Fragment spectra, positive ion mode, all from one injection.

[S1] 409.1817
81.0343 : 480 [C5H5O+];
84.0816 : 535 [C5H10N+];
85.0293 : 724 [C4H5O2+];
86.0972 : 698 [C5H12N+];
109.0290 : 470 [C6H5O2+];
167.0708 : 999 [C9H11O3+];
168.0744 : 815;
325.1393 : 544;
373.1604 : 492;
392.1561 : 668
Interpretation: Tentative composition C16H29N2O10+. This scan alone may not settle the call. Retention 1.5 min.

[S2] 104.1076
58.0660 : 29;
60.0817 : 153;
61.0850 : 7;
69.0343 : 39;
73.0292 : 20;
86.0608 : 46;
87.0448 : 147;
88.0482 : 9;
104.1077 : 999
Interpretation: [M]+ of C5H14NO: Choline, C[N+](C)(C)CCO. Retention 1.5 min.

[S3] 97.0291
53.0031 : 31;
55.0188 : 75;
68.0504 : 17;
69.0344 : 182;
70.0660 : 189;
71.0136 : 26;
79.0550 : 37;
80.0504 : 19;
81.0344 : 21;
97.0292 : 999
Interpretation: Losses from the precursor: CO to 69.0344, C2H2O to 55.0188. By mass alone: 81.0344 C5H5O+, 71.0136 C3H3O2+. Retention 1.5 min.

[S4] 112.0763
67.0551 : 198 [C5H7+ (loss of CH3NO)];
69.0344 : 107 [C4H5O+ (loss of C2H5N)];
70.0660 : 98 [C4H8N+ (loss of C2H2O)];
71.0501 : 132 [C4H7O+ (loss of C2H3N)];
84.0816 : 66 [C5H10N+ (loss of CO)];
94.0659 : 775 [C6H8N+ (loss of H2O)];
95.0611 : 83;
95.0693 : 88;
96.0452 : 96 [C5H6NO+ (loss of CH4)];
112.0764 : 999 [C6H10NO+ (precursor)]
Interpretation: Likely formula C6H9NO ([M+H]+, ion C6H10NO+). Retention 1.5 min.
Chance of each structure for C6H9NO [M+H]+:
- 5-imino-4-methylpent-3-en-2-one, CC(=O)C=C(C)C=N 8%
- 5-iminohex-3-en-2-one, CC(=N)C=CC(C)=O 8%
- none of these 84%

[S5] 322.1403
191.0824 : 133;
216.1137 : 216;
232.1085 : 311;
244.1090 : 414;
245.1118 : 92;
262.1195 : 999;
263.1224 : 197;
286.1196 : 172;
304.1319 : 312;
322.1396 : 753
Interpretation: Formula candidates: C15H20N3O5+ 0.85. Top candidate: [M+H]+ of C15H19N3O5. Under C15H20N3O5+: main product ions: 304.1319 C15H18N3O4+, 286.1196 C15H16N3O3+, 262.1195 C13H16N3O3+, 244.1090 C13H14N3O2+, 232.1085 C12H14N3O2+, 216.1137 C12H14N3O+, 191.0824 C10H11N2O2+. Losses from the precursor: H2O to 304.1319, 2 H2O to 286.1196, C2H4O2 to 262.1195. Retention 1.5 min.

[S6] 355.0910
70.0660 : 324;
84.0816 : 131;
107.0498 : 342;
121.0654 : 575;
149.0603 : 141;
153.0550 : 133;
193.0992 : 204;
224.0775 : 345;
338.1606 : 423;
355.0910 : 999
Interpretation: By mass alone: 153.0550 C8H9O3+, 121.0654 C8H9O+, 107.0498 C7H7O+, 84.0816 C5H10N+, 70.0660 C4H8N+. Retention 1.5 min.

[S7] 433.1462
57.0344 : 179 [C3H5O+];
69.0343 : 124 [C4H5O+];
73.0292 : 199 [C3H5O2+];
85.0292 : 315 [C4H5O2+];
97.0291 : 137 [C5H5O2+];
115.0395 : 221 [C5H7O3+];
133.0500 : 522 [C5H9O4+];
139.0506 : 999 [C6H7N2O2+];
140.0346 : 355 [C6H6NO3+];
433.1465 : 398 [C17H25N2O11+ (precursor)]
Interpretation: Tentative composition C17H25N2O11+. Retention 1.5 min.

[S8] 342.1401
70.0660 : 854 [C4H8N+];
85.0292 : 834 [C4H5O2+];
107.0498 : 761 [C7H7O+];
116.0712 : 304 [C5H10NO2+];
127.0396 : 357 [C6H7O3+];
137.0602 : 371 [C8H9O2+];
145.0501 : 367 [C6H9O4+];
163.0606 : 999 [C6H11O5+];
181.0980 : 412;
324.1468 : 321
Interpretation: Tentative composition C12H24NO10+. Retention 1.5 min.

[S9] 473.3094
70.0660 : 398 [C4H8N+];
72.0816 : 854 [C4H10N+];
84.0816 : 697 [C5H10N+];
86.0972 : 697 [C5H12N+];
129.1029 : 711 [C6H13N2O+];
147.1132 : 271 [C6H15N2O2+];
157.1341 : 338 [C8H17N2O+];
173.1290 : 378 [C8H17N2O2+];
175.1194 : 365 [C6H15N4O2+];
473.3117 : 999 [C21H41N6O6+ (precursor)]
Interpretation: Tentative composition C21H41N6O6+. This spectrum alone may not be enough to confirm it. Retention 1.5 min.

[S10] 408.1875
70.0660 : 586;
84.0816 : 999;
86.0972 : 420;
97.0292 : 477 [C5H5O2+];
120.0813 : 894;
129.1028 : 444;
130.0868 : 483;
147.1137 : 404;
325.1401 : 549;
390.1407 : 701
Interpretation: Ion formula C17H30NO10+; adduct and structure open. This scan alone may not settle the call. Retention 1.5 min.

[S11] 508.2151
70.0660 : 533 [C4H8N+];
116.0713 : 999 [C5H10NO2+];
136.0761 : 396 [C8H10NO+];
152.0712 : 294 [C8H10NO2+];
281.1146 : 397 [C13H17N2O5+];
424.1729 : 761 [C19H26N3O8+ (loss of CH8O4)];
454.1820 : 286 [C17H30N2O12+•];
472.1937 : 300;
490.2057 : 292 [C20H32N3O11+ (loss of H2O)];
508.2118 : 357 [C20H34N3O12+ (precursor)]
Interpretation: Likely formula C20H33N3O12 ([M+H]+, ion C20H34N3O12+). Retention 1.5 min.
Chance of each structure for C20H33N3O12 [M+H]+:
- CC(O)C(NCC(=O)C(O)C(O)C(O)CO)C(=O)NC(CCC(=O)O)C(=O)N1CCCC1C(=O)O (in silico) 5%
- CC(O)C(NC(=O)C(CCC(=O)O)NCC(=O)C(O)C(O)C(O)CO)C(=O)N1CCCC1C(=O)O (in silico) 5%
- none of these 90%

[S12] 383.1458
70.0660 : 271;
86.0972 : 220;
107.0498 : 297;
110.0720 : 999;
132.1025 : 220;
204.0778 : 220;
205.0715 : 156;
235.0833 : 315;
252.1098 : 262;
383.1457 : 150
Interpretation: By mass alone: 132.1025 C6H14NO2+, 110.0720 C5H8N3+, 107.0498 C7H7O+, 86.0972 C5H12N+. Retention 1.5 min.

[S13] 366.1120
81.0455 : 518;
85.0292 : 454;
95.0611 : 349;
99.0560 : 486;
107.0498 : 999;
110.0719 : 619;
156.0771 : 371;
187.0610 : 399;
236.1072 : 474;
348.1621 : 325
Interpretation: Formula candidates: C16H20N3O5S+ 0.15. By mass alone: 110.0719 C5H8N3+, 107.0498 C7H7O+, 99.0560 C4H7N2O+, 95.0611 C5H7N2+, 85.0292 C4H5O2+, 81.0455 C4H5N2+. Retention 1.5 min.

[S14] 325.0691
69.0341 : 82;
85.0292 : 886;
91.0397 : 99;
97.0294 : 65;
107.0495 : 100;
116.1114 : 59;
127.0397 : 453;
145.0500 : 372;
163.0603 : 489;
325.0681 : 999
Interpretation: By mass alone: 127.0397 C6H7O3+, 107.0495 C7H7O+, 91.0397 C3H7O3+, 85.0292 C4H5O2+, 69.0341 C4H5O+. Retention 1.5 min.

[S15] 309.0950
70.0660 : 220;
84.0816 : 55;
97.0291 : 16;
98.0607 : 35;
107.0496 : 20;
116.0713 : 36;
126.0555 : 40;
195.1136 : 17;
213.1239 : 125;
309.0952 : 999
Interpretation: By mass alone: 126.0555 C6H8NO2+, 116.0713 C5H10NO2+, 107.0496 C7H7O+, 98.0607 C5H8NO+, 97.0291 C5H5O2+, 84.0816 C5H10N+, 70.0660 C4H8N+. Retention 1.5 min.

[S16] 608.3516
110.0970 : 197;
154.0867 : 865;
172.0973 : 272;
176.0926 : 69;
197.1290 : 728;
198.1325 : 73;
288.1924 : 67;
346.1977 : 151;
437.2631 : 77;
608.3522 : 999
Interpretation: By mass alone: 172.0973 C8H14NO3+, 154.0867 C8H12NO2+, 110.0970 C7H12N+. Retention 1.6 min.

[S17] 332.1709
70.0660 : 150 [C4H8N+];
72.0816 : 999 [C4H10N+];
84.0815 : 230 [C5H10N+];
107.0498 : 373 [C7H7O+];
108.0814 : 257 [C7H10N+];
152.0708 : 215 [C8H10NO2+];
171.1495 : 166;
173.0452 : 140 [C7H9O5+];
199.1448 : 224;
314.1241 : 154
Interpretation: Tentative composition C15H26NO7+. Retention 1.6 min.

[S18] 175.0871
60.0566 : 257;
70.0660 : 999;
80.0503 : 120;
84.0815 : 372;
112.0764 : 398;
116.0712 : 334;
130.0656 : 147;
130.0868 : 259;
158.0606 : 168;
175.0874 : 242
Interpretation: Tentative composition C10H11N2O+. This scan alone may not settle the call. Retention 1.6 min.

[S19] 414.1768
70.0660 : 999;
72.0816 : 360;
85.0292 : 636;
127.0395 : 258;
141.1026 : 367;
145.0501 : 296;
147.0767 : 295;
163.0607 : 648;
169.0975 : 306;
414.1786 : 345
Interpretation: By mass alone: 163.0607 C6H11O5+, 145.0501 C6H9O4+, 141.1026 C7H13N2O+, 127.0395 C6H7O3+, 85.0292 C4H5O2+, 72.0816 C4H10N+. Retention 1.6 min.

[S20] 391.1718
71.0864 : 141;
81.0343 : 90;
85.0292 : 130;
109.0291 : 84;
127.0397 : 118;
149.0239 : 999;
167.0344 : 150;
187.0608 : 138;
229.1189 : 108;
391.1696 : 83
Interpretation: Formula candidates: C16H27N2O9+ 0.86. Under C16H27N2O9+: main product ions: 229.1189 C10H17N2O4+, 187.0608 C8H11O5+, 167.0344 C8H7O4+, 149.0239 C8H5O3+, 127.0397 C6H7O3+, 109.0291 C6H5O2+, 85.0292 C4H5O2+, 81.0343 C5H5O+, 71.0864 C5H11+. Losses from the precursor: C6H10O5 to 229.1189. Retention 1.6 min.

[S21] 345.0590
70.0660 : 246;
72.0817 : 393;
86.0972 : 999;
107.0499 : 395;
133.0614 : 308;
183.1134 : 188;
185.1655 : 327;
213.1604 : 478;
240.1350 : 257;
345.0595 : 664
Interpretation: By mass alone: 107.0499 C7H7O+, 86.0972 C5H12N+, 70.0660 C4H8N+. Retention 1.6 min.

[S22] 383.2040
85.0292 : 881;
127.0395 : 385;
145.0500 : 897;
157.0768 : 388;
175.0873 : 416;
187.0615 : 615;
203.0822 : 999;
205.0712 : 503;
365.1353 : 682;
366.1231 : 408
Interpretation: By mass alone: 157.0768 C10H9N2+, 145.0500 C6H9O4+, 127.0395 C6H7O3+, 85.0292 C4H5O2+. Retention 1.6 min.

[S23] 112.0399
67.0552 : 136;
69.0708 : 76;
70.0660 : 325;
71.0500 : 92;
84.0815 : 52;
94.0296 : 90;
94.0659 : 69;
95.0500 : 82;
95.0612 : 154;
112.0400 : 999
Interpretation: Tentative composition C5H6NO2+. Possibly formed in the source. Retention 1.6 min.

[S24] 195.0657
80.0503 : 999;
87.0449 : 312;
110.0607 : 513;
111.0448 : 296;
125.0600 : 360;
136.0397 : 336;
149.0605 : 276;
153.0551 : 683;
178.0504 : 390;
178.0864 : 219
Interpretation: Likely formula C10H10O4 ([M+H]+, ion C10H11O4+). Much of the strong signal is not assigned to this ion. Retention 1.6 min.

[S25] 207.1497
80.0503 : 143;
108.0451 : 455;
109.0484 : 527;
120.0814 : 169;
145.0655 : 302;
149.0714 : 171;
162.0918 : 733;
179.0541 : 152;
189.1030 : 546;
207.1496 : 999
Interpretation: Likely formula C12H18N2O ([M+H]+, ion C12H19N2O+). Retention 1.6 min.

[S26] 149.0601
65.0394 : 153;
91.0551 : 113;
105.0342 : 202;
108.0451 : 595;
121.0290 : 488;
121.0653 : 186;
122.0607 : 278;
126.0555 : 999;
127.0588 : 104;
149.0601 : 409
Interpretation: Ion formula C9H9O2+; adduct and structure open. Retention 1.6 min.

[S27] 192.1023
86.0609 : 99 [C4H8NO+];
98.0609 : 125 [C5H8NO+ (loss of C6H6O)];
105.0706 : 89 [C8H9+ (loss of C3H5NO2)];
108.0450 : 110 [C6H6NO+ (loss of C5H8O)];
126.0556 : 59 [C6H8NO2+ (loss of C5H6)];
133.0655 : 180 [C9H9O+ (loss of C2H5NO)];
146.0613 : 46 [C9H8NO+ (loss of C2H6O)];
164.0712 : 102 [C9H10NO2+ (loss of C2H4)];
175.0872 : 248;
192.1024 : 999 [C11H14NO2+ (precursor)]
Interpretation: Ion formula C11H14NO2+; adduct and structure open. Retention 1.6 min.

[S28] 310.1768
70.0660 : 999 [C4H8N+];
98.0608 : 174 [C5H8NO+];
107.0500 : 69 [C7H7O+];
116.0713 : 194 [C5H10NO2+];
126.0555 : 126 [C6H8NO2+];
131.0709 : 190 [C6H11O3+];
195.1136 : 74 [C10H15N2O2+];
213.1241 : 561 [C10H17N2O3+ (loss of C5H7NO)];
214.1275 : 75;
310.1772 : 550 [C15H24N3O4+ (precursor)]
Interpretation: Tentatively Pro-Pro-Pro, O=C(O)C1CCCN1C(=O)C1CCCN1C(=O)C1CCCN1 or a related isomer (C15H23N3O4, [M+H]+). Class: Polypeptides. Retention 1.6 min.
Chance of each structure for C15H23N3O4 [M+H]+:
- Pro-Pro-Pro, O=C(O)C1CCCN1C(=O)C1CCCN1C(=O)C1CCCN1 55%
- none of these 45%

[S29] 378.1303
107.0498 : 678 [C7H7O+];
110.0719 : 797 [C5H8N3+];
121.0654 : 173 [C8H9O+];
156.0772 : 317 [C6H10N3O2+];
226.0828 : 312 [C9H12N3O4+];
272.0883 : 999 [C10H14N3O6+];
294.1345 : 494 [C15H20NO5+ (loss of C2N2O2)];
360.1220 : 170 [C17H18N3O6+ (loss of H2O)];
360.1658 : 521;
378.1299 : 291 [C17H20N3O7+ (precursor)]
Interpretation: Likely formula C17H19N3O7 ([M+H]+, ion C17H20N3O7+). Retention 1.6 min.

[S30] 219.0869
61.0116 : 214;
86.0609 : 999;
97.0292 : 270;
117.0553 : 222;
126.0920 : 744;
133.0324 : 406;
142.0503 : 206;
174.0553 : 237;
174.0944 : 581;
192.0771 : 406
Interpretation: Losses from the precursor: HCN to 192.0771. By mass alone: 142.0503 C6H8NO3+, 126.0920 C7H12NO+, 117.0553 C5H9O3+, 97.0292 C5H5O2+, 86.0609 C4H8NO+. Retention 1.6 min.

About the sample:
Sample origin: Cyrtopodium glutiniferum
Instrument: Q Exactive Plus
Preparation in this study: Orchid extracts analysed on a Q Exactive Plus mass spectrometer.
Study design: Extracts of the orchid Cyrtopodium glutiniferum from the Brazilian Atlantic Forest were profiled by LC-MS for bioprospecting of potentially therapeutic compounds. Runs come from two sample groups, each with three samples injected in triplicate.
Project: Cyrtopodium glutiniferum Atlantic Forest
